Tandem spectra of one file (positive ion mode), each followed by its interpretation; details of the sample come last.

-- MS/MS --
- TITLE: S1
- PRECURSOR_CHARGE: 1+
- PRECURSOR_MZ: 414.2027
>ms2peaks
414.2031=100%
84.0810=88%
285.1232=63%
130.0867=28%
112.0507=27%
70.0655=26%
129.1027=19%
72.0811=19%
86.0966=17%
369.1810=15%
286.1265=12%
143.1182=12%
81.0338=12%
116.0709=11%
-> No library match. Tentative formulas, best first: C22H28N3O5+, score 0.80. If right, neutral C22H27N3O5, [M+H]+. Under C22H28N3O5+: fragments: 369.1810 C21H25N2O4+, 285.1232 C16H17N2O3+, 143.1182 C7H15N2O+, 130.0867 C6H12NO2+, 129.1027 C6H13N2O+, 116.0709 C5H10NO2+, 112.0507 C4H6N3O+, 86.0966 C5H12N+, 84.0810 C5H10N+, 81.0338 C5H5O+, 72.0811 C4H10N+, 70.0655 C4H8N+. Neutral losses: CH3NO to 369.1810. Retention time: 29 s.

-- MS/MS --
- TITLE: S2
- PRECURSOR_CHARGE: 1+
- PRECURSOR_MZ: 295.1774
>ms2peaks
295.1771=100% precursor
70.0655=50% C4H8N+
277.1665=29% C14H21N4O2+ loss of H2O
218.1176=24% C13H16NO2+ loss of CH7N3O
113.0711=17% C5H9N2O+
112.0871=11% C5H10N3+
107.0493=10% C7H7O+
129.1137=8% C5H13N4+
72.0811=8% C4H10N+
80.9482=8%
261.1230=7%
206.1179=7% C12H16NO2+ loss of C2H7N3O
181.0496=6%
278.1690=5%
-> Ion C14H23N4O3+, likely [M+H]+ of C14H22N4O3; structure open. This scan alone may not settle the call. Retention time: 44 s.
Chance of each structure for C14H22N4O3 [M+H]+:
  N=C(N)NCCCCNC(=O)CCc1cc(O)cc(O)c1 (in silico) 0.13
  not listed 0.87

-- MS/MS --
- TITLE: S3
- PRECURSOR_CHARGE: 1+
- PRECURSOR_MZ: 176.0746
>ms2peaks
130.0689=100% C6H12NS+ loss of CH2O2
128.9511=68%
125.0028=37%
146.9618=31%
58.0656=31% C3H8N+
73.0109=27% C3H5S+
90.0373=26% C3H8NS+ loss of C4H6O2
89.0421=25% C4H9S+ loss of C3H5NO2
106.9921=24%
135.9458=24%
176.0715=23%
56.0500=23% C3H6N+
148.1123=19%
153.9563=19%
-> Ion C7H14NO2S+, likely [M+H]+ of C7H13NO2S; structure open. Class: Carboxylic acids and derivatives. This scan alone may not settle the call. Retention time: 47 s.
Chance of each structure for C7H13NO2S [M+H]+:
  2,2-dimethyl-1,3-thiazinane-4-carboxylic acid, CC1(C)NC(C(=O)O)CCS1 0.42
  2-ethyl-1,3-thiazinane-4-carboxylic acid, CCC1NC(C(=O)O)CCS1 0.10
  not listed 0.48

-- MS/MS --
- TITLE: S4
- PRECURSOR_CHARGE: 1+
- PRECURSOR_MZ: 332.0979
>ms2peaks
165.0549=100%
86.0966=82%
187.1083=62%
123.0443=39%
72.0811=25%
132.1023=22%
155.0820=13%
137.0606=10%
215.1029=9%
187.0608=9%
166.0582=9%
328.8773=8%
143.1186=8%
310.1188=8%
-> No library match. No formula scored well. By mass alone: 155.0820 C7H11N2O2+, 132.1023 C6H14NO2+, 123.0443 C7H7O2+, 86.0966 C5H12N+, 72.0811 C4H10N+. Possible markers: 86.0966 (leucine or isoleucine immonium). Retention time: 56 s.

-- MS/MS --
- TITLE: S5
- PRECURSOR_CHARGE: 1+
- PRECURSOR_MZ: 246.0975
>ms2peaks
88.0394=100% C3H6NO2+
224.9275=37%
134.0451=34% C4H8NO4+
71.0495=29% C4H7O+
124.0874=27%
142.0324=21%
188.0710=18%
86.0966=17% C5H12N+
70.0291=15% C3H4NO+
228.0869=15% C10H14NO5+ loss of H2O
200.0922=14% C9H14NO4+ loss of CH2O2
201.1243=14%
116.0345=11% C4H6NO3+
74.0240=11% C2H4NO2+
-> Ion C10H16NO6+, likely [M+H]+ of C10H15NO6; structure open. Class: Carboxylic acids and derivatives. Retention time: 62 s.

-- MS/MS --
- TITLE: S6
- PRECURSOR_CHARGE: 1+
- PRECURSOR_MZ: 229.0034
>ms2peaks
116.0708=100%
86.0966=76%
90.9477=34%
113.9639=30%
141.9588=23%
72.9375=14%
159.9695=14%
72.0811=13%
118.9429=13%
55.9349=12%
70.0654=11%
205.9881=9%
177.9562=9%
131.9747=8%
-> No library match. No formula scored well. Retention time: 71 s.

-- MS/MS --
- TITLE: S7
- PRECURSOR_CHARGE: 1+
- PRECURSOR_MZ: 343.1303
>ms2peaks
343.1301=100% precursor
86.0965=11% C5H12N+
213.0672=8% C12H9N2O2+
116.0708=5% C5H10NO2+
197.0269=5%
89.0597=4%
325.1198=4% C18H17N2O4+ loss of H2O
130.0503=3% C5H8NO3+
70.0655=3% C4H8N+
269.0567=3% C14H9N2O4+ loss of C4H10O
199.1813=3%
327.2013=2%
133.0863=2%
120.0810=2% C8H10N+
-> Best ion formula, uncertain: C18H19N2O5+. This scan alone may not settle the call. Retention time: 144 s.

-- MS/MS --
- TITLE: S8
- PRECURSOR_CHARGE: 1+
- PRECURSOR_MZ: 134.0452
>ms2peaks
74.0240=100% C2H4NO2+ loss of C2H4O2
88.0394=69% C3H6NO2+ loss of CH2O2
72.0811=14%
91.0543=11%
107.0857=10%
97.0077=9%
106.9922=8%
93.0700=7%
134.0452=7% precursor
116.0346=7% C4H6NO3+ loss of H2O
91.8889=6%
125.0029=4%
79.0544=4%
59.0497=4% C3H7O+ loss of CHNO3
-> Likely Aspartic acid, NC(CC(=O)O)C(=O)O or a close isomer (C4H7NO4, [M+H]+). Class: Carboxylic acids and derivatives. Retention time: 155 s.
Chance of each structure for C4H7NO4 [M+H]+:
  Aspartic acid, NC(CC(=O)O)C(=O)O 0.46
  not listed 0.54

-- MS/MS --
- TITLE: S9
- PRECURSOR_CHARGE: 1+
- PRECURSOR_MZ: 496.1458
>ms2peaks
165.0549=100% C9H9O3+
123.0443=20% C7H7O2+
166.0582=10%
-> Best ion formula, uncertain: C22H26NO12+. Retention time: 162 s.
Chance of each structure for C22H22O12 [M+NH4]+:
  O=C(CCc1ccc(O)c(O)c1)OC(C(=O)O)C(OC(=O)CCc1ccc(O)c(O)c1)C(=O)O 0.11
  not listed 0.89

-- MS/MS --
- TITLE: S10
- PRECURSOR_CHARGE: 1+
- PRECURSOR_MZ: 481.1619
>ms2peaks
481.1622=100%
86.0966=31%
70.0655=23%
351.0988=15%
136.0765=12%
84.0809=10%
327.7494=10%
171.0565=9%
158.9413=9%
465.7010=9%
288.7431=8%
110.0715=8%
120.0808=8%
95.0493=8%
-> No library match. No formula scored well. By mass alone: 136.0765 C8H10NO+, 120.0808 C8H10N+, 110.0715 C5H8N3+, 95.0493 C6H7O+, 86.0966 C5H12N+, 84.0809 C5H10N+, 70.0655 C4H8N+. Possible markers: 136.0765 (tyrosine immonium), 120.0808 (phenylalanine immonium), 110.0715 (histidine immonium). Retention time: 162 s.

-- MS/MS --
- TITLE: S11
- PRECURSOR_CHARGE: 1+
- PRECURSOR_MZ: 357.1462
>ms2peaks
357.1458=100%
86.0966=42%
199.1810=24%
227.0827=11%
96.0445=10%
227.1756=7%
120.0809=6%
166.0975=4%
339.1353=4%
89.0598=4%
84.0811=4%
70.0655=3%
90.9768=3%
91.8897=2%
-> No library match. No formula scored well. By mass alone: 166.0975 C8H12N3O+, 120.0809 C8H10N+, 96.0445 C5H6NO+, 89.0598 C4H9O2+, 86.0966 C5H12N+, 84.0811 C5H10N+, 70.0655 C4H8N+. Possible markers: 120.0809 (phenylalanine immonium), 86.0966 (leucine or isoleucine immonium). Retention time: 168 s.

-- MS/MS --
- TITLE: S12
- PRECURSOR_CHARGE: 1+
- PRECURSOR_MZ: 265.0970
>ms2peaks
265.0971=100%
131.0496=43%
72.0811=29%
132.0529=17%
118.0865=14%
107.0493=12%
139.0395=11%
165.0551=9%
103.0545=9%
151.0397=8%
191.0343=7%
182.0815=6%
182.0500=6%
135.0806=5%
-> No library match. No formula scored well. By mass alone: 135.0806 C9H11O+, 118.0865 C5H12NO2+, 107.0493 C7H7O+, 103.0545 C8H7+, 72.0811 C4H10N+. Retention time: 175 s.

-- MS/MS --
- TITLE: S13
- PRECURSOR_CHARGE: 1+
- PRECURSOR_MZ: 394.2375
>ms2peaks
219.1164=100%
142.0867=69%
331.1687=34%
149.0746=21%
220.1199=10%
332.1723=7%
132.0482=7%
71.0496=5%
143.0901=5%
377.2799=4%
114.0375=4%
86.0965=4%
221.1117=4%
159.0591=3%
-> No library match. Tentative formulas, best first: C17H36N3O5S+, score 0.33. By mass alone: 142.0867 C7H12NO2+, 71.0496 C4H7O+. Retention time: 187 s.

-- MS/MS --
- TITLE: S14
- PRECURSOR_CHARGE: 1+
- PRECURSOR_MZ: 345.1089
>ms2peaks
327.0980=100% C17H15N2O5+ loss of H2O
309.0878=39% C17H13N2O4+ loss of 2 H2O
328.1019=28%
299.1031=25% C16H15N2O4+ loss of CH2O2
310.0905=14%
255.0769=13% C14H11N2O3+ loss of C3H6O3
80.9481=12%
89.0599=12% C4H9O2+
345.1088=11% precursor
291.0774=10% C17H11N2O3+ loss of 3 H2O
91.8895=10%
227.0818=8% C13H11N2O2+
263.0820=6% C16H11N2O2+ loss of CH6O4
151.0757=6% C9H11O2+
-> Ion C17H17N2O6+, likely [M+H]+ of C17H16N2O6; structure open. Retention time: 190 s.
Chance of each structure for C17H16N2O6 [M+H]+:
  O=C(O)c1cc2c([nH]c3ccccc32)c(C(=O)CC(O)C(O)CO)n1 (in silico) 0.11
  O=Cc1cc2c([nH]c3ccccc32)c(C(=O)C(O)C(O)C(O)CO)n1 (in silico) 0.03
  not listed 0.86

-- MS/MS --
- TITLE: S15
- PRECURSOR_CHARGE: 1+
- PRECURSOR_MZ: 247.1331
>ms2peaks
124.0872=100%
187.1122=33% C13H15O+ loss of C2H4O2
201.1282=21% C14H17O+ loss of CH2O2
247.1329=18% precursor
229.1228=16% C15H17O2+ loss of H2O
109.0650=14% C7H9O+
159.1169=14% C12H15+ loss of C3H4O3
121.1014=12% C9H13+
125.0907=11%
163.0749=10% C10H11O2+ loss of C5H8O
161.0966=10% C11H13O+ loss of C4H6O2
113.0599=10% C6H9O2+
83.0494=10% C5H7O+
135.0805=9% C9H11O+
-> Composition C15H19O3+; not identified further. Retention time: 200 s.

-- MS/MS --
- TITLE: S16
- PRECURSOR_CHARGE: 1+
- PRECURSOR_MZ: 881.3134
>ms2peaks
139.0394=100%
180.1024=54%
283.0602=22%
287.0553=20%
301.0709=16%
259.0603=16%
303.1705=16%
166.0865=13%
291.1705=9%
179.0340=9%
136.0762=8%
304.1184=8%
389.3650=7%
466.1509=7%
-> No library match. No formula scored well. By mass alone: 139.0394 C7H7O3+, 136.0762 C8H10NO+. Retention time: 204 s.

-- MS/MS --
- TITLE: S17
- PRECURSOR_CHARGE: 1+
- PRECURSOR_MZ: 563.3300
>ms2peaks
443.2884=100% C24H40N2NaO4+
444.2911=22%
401.2784=18% C22H38N2NaO3+
91.8885=16%
563.3275=14% precursor
70.0654=10% C4H8N+
85.0285=9% C4H5O2+
558.1461=8%
84.0811=7% C5H10N+
211.1272=7%
342.1413=7%
106.0053=7%
104.0886=6%
89.0574=5%
-> Ion C28H48N2NaO8+, likely [M+Na]+ of C28H48N2O8; structure open. This scan alone may not settle the call. Retention time: 224 s.

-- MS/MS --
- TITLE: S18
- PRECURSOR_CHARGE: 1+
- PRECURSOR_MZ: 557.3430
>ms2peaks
473.3008=100% C27H41N2O5+ loss of CH8O4
178.0867=90% C10H12NO2+
70.0655=60% C4H8N+
160.0758=58% C10H10NO+
176.0921=52% C7H14NO4+
503.3110=45% C28H43N2O6+ loss of 3 H2O
148.0760=43% C9H10NO+
81.0337=40% C5H5O+
455.2899=36% C27H39N2O4+
539.3344=34% C28H47N2O8+ loss of H2O
557.3427=33% precursor
151.0757=27% C9H11O2+
81.0701=26% C6H9+
474.3048=25%
-> Ion C28H49N2O9+, likely [M+H]+ of C28H48N2O9; structure open. Retention time: 225 s.

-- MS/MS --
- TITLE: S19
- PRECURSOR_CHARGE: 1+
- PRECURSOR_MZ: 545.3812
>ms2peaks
70.0655=100% C4H8N+
443.3269=71% C27H43N2O3+
425.2772=38% C23H39NO6+•
444.3308=24%
150.0916=21% C9H12NO+
72.0811=18% C4H10N+
348.2899=12% C22H38NO2+
473.3371=10% C28H45N2O4+ loss of H8O4
509.3587=9% C28H49N2O6+ loss of 2 H2O
395.2682=8%
527.3705=7% C28H51N2O7+ loss of H2O
81.0336=6% C5H5O+
126.0220=6%
426.2799=6%
-> Ion C28H53N2O8+, likely [M+H]+ of C28H52N2O8; structure open. Retention time: 230 s.

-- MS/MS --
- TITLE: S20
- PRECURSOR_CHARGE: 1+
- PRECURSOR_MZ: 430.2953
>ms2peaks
414.3007=100%
76.0396=94% C2H6NO2+
412.2847=51% C26H38NO3+ loss of H2O
158.0813=49% C7H12NO3+
337.2529=49% C24H33O+ loss of C2H7NO3
339.2685=46% C24H35O+ loss of C2H5NO3
321.2578=36% C24H33+
201.1644=30% C15H21+
107.0857=30% C8H11+
161.1326=28% C12H17+
319.2423=27% C24H31+
215.1797=27% C16H23+
81.0701=26% C6H9+
147.1172=25% C11H15+
-> Composition C26H40NO4+; not identified further. Retention time: 235 s.

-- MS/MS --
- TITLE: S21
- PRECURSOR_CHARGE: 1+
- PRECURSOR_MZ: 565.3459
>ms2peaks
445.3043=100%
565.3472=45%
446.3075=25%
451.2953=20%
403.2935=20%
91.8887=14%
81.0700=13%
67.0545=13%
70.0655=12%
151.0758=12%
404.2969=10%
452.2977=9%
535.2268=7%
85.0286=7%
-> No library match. No formula scored well. Neutral losses: C6H10O5 to 403.2935. By mass alone: 151.0758 C9H11O2+, 85.0286 C4H5O2+, 81.0700 C6H9+, 70.0655 C4H8N+, 67.0545 C5H7+. Retention time: 238 s.

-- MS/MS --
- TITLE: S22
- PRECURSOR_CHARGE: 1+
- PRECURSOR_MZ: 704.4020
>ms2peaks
72.0811=100% C4H10N+
299.1390=83% C17H19N2O3+
146.0604=77% C9H8NO+
84.0809=61% C5H10N+
129.1025=32% C6H13N2O+
310.1767=26% C15H24N3O4+
222.1856=16% C14H24NO+
247.2564=10%
163.0866=9% C9H11N2O+
247.2444=9%
212.0743=8%
300.1431=8%
147.1130=8% C6H15N2O2+
164.2149=7%
-> Best ion formula, uncertain: C39H54N5O7+. Retention time: 248 s.

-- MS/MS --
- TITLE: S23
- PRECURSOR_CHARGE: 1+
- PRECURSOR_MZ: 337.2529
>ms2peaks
337.2529=100% precursor
209.1329=99% C16H17+
319.2425=73% C24H31+ loss of H2O
227.1434=55% C16H19O+
210.1362=21%
320.2441=20%
85.0650=13% C5H9O+
157.1012=10% C12H13+
81.0701=9% C6H9+
183.1174=9% C14H15+
199.1487=9% C15H19+
223.1486=9% C17H19+
228.1464=8%
225.1638=8% C17H21+
-> Best ion formula, uncertain: C24H33O+. Retention time: 257 s.

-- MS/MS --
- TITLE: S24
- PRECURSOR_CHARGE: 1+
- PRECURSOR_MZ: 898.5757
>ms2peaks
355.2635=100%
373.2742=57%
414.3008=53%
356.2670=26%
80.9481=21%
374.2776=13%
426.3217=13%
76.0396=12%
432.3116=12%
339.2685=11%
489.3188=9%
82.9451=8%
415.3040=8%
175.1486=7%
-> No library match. No formula scored well. By mass alone: 76.0396 C2H6NO2+. Retention time: 259 s.

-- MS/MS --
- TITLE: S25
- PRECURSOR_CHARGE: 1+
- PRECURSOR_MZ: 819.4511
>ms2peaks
356.2667=100%
355.2640=64% C24H35O2+
373.2738=33% C24H37O3+
374.2774=28%
357.2709=26%
269.0636=21% C10H14NaO7+
361.0745=18% C12H18NaO11+
91.8900=15%
299.0740=14% C11H16NaO8+
281.0637=13% C11H14NaO7+
271.2275=13% C16H31O3+
343.0636=9% C12H16NaO10+
738.6398=9%
514.3838=8%
-> Ion C42H68NaO14+, likely [M+Na]+ of C42H68O14; structure open. Retention time: 263 s.
Chance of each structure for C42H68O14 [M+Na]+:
  Soyasaponin III, CC1(C)CC(O)C2(C)CCC3(C)C(=CCC4C5(C)CCC(OC6OC(C(=O)O)C(O)C(O)C6OC6OC(CO)C(O)C(O)C6O)C(C)(CO)C5CCC43C)C2C1 0.23
  not listed 0.77

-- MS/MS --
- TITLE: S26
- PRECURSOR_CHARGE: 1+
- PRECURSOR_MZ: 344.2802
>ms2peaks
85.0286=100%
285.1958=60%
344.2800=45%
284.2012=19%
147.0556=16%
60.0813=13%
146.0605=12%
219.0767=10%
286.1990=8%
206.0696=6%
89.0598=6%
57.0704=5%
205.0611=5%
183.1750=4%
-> Composition C19H38NO4+; not identified further. Retention time: 263 s.

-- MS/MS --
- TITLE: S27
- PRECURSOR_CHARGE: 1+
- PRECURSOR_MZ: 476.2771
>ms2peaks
304.2636=100% C20H34NO+
305.2673=24%
165.0911=11% C10H13O2+
81.0701=8% C6H9+
67.0546=6% C5H7+
119.0858=6% C9H11+
95.0857=5% C7H11+
91.8893=5%
89.0598=4% C4H9O2+
151.0756=4% C9H11O2+
109.1014=4% C8H13+
98.0601=3%
93.0700=3%
107.0858=3%
-> [M+H]+ of C23H42NO7P; a weak lead is GP-NAE 18:3, CCC=CCC=CCC=CCCCCCCCC(=O)NCCOP(=O)(O)OCC(O)CO or something close to it. Class: Glycerophospholipids. Retention time: 285 s.
Chance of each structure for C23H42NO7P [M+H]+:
  GP-NAE 18:3, CCC=CCC=CCC=CCCCCCCCC(=O)NCCOP(=O)(O)OCC(O)CO 0.67
  not listed 0.33

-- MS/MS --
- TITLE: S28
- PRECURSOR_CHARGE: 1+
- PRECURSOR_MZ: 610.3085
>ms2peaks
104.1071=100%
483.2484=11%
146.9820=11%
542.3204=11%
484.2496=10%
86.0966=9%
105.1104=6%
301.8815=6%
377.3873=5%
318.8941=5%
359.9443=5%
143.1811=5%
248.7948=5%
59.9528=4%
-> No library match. No formula scored well. By mass alone: 104.1071 C5H14NO+, 86.0966 C5H12N+. Possible markers: 104.1071 (choline). Retention time: 305 s.

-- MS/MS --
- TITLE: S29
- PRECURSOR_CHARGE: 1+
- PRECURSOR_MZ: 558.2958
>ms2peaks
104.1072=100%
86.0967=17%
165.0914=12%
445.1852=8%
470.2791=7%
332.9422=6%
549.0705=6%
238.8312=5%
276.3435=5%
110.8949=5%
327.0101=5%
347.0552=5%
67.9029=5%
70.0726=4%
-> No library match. No formula scored well. By mass alone: 104.1072 C5H14NO+, 86.0967 C5H12N+. Possible markers: 104.1072 (choline), 86.0967 (leucine or isoleucine immonium). Retention time: 306 s.

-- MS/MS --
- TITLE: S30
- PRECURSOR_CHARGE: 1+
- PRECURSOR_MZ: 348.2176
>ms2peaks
285.1851=100% C19H25O2+ loss of CH5NO2
267.1745=38% C19H23O+ loss of CH7NO3
215.1068=23% C14H15O2+
331.1905=19% C20H27O4+ loss of NH3
286.1885=18%
243.1385=15% C16H19O2+
191.1072=12% C12H15O2+
225.1279=11%
205.1228=8% C13H17O2+
197.0966=8%
332.1931=7%
203.1074=6% C13H15O2+
268.1780=6%
90.9767=6%
-> Likely Carnosol, CC(C)c1cc2c(c(O)c1O)C13CCCC(C)(C)C1CC2OC3=O or a close isomer (C20H26O4, [M+NH4]+). Retention time: 311 s.
Chance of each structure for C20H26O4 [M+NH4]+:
  Carnosol, CC(C)c1cc2c(c(O)c1O)C13CCCC(C)(C)C1CC2OC3=O 0.48
  CC(C)c1cc(O)c2c(c1O)C1CC3C(C)(C)CCCC23C(=O)O1 0.12
  CC(C)c1c(O)cc2c(c1O)C1CC3C(C)(C)CCCC23C(=O)O1 0.05
  not listed 0.35

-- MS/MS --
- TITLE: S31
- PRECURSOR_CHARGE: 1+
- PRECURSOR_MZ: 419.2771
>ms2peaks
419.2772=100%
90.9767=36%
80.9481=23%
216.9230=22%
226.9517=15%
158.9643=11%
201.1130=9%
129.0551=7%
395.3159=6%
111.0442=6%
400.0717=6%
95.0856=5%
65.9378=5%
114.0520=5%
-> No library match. No formula scored well. By mass alone: 129.0551 C6H9O3+, 111.0442 C6H7O2+, 95.0856 C7H11+. Retention time: 329 s.

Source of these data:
Organism or sample type: Homo sapiens
Acquired on: Q Exactive
Preparation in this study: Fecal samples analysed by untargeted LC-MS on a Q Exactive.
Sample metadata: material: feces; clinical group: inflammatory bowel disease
Dataset: IBD Stool Samples Metabolomics
Accession: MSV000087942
